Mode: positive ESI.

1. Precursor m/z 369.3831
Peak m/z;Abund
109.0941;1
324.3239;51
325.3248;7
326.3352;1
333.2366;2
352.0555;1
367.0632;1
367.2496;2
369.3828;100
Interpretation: Best ion formula, uncertain: C23H49N2O+. This scan alone may not settle the call. Eluted at 21.9 min.
Peak formulas, by exact mass: 324.3239 C21H42NO+ (C2H7N lost) | 369.3828 precursor
Possible structures for C23H48N2O [M+H]+ (probability): Stearamidopropyl dimethylamine, CCCCCCCCCCCCCCCCCC(=O)NCCCN(C)C, p=0.40 | N-[3-(dimethylamino)propyl]-16-methylheptadecanamide, CC(C)CCCCCCCCCCCCCCC(=O)NCCCN(C)C, p=0.09 | N-[1-(dimethylamino)propan-2-yl]octadecanamide, CCCCCCCCCCCCCCCCCC(=O)NC(C)CN(C)C, p=0.03 | none of these, p=0.48

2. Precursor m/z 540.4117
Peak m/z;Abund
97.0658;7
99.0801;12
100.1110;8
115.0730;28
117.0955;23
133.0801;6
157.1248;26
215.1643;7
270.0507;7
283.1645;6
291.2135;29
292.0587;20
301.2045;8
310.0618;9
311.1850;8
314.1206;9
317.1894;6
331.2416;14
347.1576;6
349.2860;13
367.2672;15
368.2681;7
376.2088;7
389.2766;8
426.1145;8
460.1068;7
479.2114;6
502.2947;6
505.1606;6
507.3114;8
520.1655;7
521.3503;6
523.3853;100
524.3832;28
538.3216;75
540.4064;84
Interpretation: Mass differences fit NH3 to 523.3853. Low-mass fragments fit 100.1110 C6H14N+. Eluted at 22.4 min.

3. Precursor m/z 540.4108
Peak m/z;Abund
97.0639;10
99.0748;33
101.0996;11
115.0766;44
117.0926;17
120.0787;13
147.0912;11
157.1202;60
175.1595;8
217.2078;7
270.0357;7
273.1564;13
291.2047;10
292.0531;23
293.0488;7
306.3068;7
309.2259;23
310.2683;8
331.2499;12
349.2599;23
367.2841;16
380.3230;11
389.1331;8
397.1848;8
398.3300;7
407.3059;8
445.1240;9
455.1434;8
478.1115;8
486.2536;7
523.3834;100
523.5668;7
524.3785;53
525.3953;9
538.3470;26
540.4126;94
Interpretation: Mass differences fit NH3 to 523.3834. Low-mass fragments fit 115.0766 C6H11O2+. Candidate ion formulas, none certain: C33H54N3O3+ (score 0.19, explains 81%). Eluted at 22.5 min.

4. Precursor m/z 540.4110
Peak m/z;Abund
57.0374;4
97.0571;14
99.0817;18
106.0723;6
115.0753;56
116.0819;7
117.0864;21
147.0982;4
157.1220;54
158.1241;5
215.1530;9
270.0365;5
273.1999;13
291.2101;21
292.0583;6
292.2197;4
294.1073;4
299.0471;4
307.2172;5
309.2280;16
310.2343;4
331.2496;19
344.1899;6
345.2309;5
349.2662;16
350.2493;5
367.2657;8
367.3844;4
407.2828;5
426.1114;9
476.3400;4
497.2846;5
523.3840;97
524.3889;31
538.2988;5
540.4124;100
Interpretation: Mass differences fit NH3 to 523.3840. Low-mass fragments fit 99.0817 C6H11O+. Eluted at 22.5 min.

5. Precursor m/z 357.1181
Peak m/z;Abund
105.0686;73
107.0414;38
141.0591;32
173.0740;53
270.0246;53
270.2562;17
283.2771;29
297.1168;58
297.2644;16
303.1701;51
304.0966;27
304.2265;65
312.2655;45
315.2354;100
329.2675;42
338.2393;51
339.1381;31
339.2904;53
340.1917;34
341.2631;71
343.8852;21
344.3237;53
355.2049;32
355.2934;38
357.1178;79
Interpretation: Best ion formula, uncertain: C20H18N2NaO3+. Another ion of the same compound would help confirm this. Some main peaks are unassigned, so the spectrum may be mixed. Eluted at 23.2 min.

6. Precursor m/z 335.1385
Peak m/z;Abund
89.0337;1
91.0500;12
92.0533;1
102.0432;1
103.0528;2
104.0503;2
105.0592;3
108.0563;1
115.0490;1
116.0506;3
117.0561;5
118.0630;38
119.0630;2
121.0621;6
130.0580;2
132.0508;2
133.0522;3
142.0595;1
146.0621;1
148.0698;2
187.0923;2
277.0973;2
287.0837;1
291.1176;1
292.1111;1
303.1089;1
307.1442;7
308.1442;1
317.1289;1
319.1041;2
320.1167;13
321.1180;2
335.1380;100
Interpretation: C20H19N2O3+; most likely C20H18N2O3 as [M+H]+. No structure assigned. Eluted at 23.2 min.
Peak formulas, by exact mass: 91.0500 C2H7N2O2+ | 103.0528 C8H7+ | 104.0503 C7H6N+ | 116.0506 C8H6N+ | 118.0630 C8H8N+ | 121.0621 C3H9N2O3+ | 277.0973 C17H13N2O2+ (C3H6O lost) | 307.1442 C19H19N2O2+ (CO lost) | 319.1041 C19H15N2O3+ (CH4 lost) | 335.1380 precursor
Possible structures for C20H18N2O3 [M+H]+ (probability): COc1ccc(C=c2[nH]c(=O)c(=Cc3ccccc3)nc2OC)cc1, p=0.09 | COc1ccc(C=c2[nH]c(=O)c(=Cc3ccccc3)n(C)c2=O)cc1, p=0.05 | none of these, p=0.86

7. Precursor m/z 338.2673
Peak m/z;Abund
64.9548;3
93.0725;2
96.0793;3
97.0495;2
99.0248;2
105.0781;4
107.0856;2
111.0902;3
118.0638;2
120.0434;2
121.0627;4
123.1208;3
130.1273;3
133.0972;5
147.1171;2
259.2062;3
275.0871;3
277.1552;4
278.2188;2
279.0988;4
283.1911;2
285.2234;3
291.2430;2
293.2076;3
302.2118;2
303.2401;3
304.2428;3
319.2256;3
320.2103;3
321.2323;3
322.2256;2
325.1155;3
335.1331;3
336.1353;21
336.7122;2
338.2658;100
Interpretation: Best ion formula, uncertain: C18H37NNaO3+. Another ion of the same compound would help confirm this. Eluted at 23.3 min.

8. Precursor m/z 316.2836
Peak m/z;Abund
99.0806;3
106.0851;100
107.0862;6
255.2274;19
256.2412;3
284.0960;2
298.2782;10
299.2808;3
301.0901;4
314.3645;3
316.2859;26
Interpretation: Composition C18H38NO3+; not identified further. This scan alone may not settle the call. Eluted at 23.4 min.
Peak formulas, by exact mass: 106.0851 C4H12NO2+ | 316.2859 precursor

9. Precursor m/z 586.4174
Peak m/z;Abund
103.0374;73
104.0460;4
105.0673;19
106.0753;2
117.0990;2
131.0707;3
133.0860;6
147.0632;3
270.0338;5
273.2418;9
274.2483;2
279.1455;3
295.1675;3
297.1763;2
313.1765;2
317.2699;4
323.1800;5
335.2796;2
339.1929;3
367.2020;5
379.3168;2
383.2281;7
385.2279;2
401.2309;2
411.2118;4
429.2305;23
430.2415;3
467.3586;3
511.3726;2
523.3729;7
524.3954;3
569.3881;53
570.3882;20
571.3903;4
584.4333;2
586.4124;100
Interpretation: Mass differences fit NH3 to 569.3881. Low-mass fragments fit 103.0374 C4H7O3+. Candidate ion formulas, none certain: C32H57N3NaO5+ (score 0.16, explains 97%). Eluted at 23.4 min.

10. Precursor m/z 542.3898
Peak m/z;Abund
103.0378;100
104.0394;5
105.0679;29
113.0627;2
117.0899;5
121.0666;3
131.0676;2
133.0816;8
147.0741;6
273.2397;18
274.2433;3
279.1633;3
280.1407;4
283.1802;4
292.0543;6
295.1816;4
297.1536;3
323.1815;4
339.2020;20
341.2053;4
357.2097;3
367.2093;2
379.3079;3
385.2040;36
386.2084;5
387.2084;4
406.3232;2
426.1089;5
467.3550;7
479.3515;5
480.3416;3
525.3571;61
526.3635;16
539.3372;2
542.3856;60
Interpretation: Mass differences fit NH3 to 525.3571. Low-mass fragments fit 147.0741 C5H11N2O3+, 103.0378 C4H7O3+. Eluted at 23.5 min.

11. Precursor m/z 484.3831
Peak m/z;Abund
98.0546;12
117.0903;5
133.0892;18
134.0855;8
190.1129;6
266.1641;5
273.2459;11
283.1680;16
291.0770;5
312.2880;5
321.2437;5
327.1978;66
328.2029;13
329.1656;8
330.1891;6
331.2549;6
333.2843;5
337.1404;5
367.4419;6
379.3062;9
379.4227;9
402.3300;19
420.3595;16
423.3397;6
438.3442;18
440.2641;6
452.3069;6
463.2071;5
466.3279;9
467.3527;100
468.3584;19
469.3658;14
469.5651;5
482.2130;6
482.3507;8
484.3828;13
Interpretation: C24H54NO8+; most likely C24H50O8 as [M+NH4]+. No structure assigned. Likely class: Organooxygen compounds. This scan alone may not settle the call. Eluted at 23.5 min.
Peak formulas, by exact mass: 117.0903 C6H13O2+ | 327.1978 C14H31O8+ | 438.3442 C22H48NO7+ (C2H6O lost) | 467.3527 C24H51O8+ (NH3 lost) | 484.3828 precursor
Possible structures for C24H50O8 [M+NH4]+ (probability): CCCCCCCCCCOCCOCCOCCOCCOCCOCCOCCO, p=0.44 | CC(C)CCCCCCCOCCOCCOCCOCCOCCOCCOCCO, p=0.09 | none of these, p=0.47

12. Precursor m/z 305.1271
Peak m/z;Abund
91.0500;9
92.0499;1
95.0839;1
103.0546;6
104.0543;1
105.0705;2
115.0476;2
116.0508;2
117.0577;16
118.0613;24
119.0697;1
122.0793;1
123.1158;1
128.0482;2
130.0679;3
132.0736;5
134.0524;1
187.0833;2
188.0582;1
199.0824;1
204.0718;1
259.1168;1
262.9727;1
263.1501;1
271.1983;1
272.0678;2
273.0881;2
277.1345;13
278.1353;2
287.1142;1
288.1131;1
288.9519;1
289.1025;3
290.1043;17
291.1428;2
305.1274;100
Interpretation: Candidate ion formulas, none certain: C11H21N4O4S+ (score 0.10, explains 72%). Eluted at 23.6 min.

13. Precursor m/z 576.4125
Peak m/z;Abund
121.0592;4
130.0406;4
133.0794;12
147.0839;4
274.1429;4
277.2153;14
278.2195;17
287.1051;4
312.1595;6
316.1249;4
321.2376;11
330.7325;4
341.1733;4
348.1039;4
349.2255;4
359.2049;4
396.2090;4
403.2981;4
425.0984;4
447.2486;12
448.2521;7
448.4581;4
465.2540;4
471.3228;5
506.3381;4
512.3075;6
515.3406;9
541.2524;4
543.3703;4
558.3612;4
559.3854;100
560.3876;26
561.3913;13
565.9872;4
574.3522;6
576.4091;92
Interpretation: Tentatively Anapoe-X-114, CC(C)(C)CC(C)(C)c1ccc(OCCOCCOCCOCCOCCOCCOCCOCCO)cc1 (C30H54O9, [M+NH4]+). This scan alone may not settle the call. Eluted at 23.8 min.
Peak formulas, by exact mass: 277.2153 C18H29O2+ | 312.1595 C19H22NO3+ | 448.2521 C21H38NO9+ | 559.3854 C30H55O9+ (NH3 lost) | 576.4091 precursor
Possible structures for C30H54O9 [M+NH4]+ (probability): Anapoe-X-114, CC(C)(C)CC(C)(C)c1ccc(OCCOCCOCCOCCOCCOCCOCCOCCO)cc1, p=0.54 | none of these, p=0.46

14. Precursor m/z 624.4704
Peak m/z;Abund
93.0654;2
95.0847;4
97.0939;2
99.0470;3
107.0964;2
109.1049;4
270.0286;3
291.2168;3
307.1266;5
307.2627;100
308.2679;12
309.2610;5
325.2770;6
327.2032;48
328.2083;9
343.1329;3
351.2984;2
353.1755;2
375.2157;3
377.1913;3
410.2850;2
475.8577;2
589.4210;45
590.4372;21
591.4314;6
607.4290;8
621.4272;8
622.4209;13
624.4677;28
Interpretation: Best ion formula, uncertain: C32H66NO10+. Eluted at 23.9 min.
Peak formulas, by exact mass: 95.0847 C7H11+ | 307.2627 C20H35O2+ | 624.4677 precursor

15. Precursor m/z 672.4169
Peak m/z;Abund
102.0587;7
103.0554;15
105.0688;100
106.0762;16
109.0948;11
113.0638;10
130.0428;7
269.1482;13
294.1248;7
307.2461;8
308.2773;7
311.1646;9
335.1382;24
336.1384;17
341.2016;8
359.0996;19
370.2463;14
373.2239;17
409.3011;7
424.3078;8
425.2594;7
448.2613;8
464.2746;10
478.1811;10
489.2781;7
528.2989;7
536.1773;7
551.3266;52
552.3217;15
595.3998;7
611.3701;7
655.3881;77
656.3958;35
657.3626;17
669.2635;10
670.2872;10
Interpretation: Mass differences fit NH3 to 655.3881. Candidate ion formulas, none certain: C35H64NO7P2+ (score 0.41, explains 82%); C37H58N3O8+ (score 0.09, explains 78%). Eluted at 24.1 min.

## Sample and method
Source: Bacteria (unidentified marine isolate)
Mass spectrometer: micrOTOF-Q II
Preparation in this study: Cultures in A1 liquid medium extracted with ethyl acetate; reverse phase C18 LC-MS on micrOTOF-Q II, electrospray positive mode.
Run details: medium: A1 liquid medium; extract: ethyl acetate; insecticidal activity class: C; material: bacterial culture extract; method: C18 reverse phase, ESI positive, micrOTOF-Q II
Dataset: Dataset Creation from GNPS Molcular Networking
Keywords: Marine, Bacteria
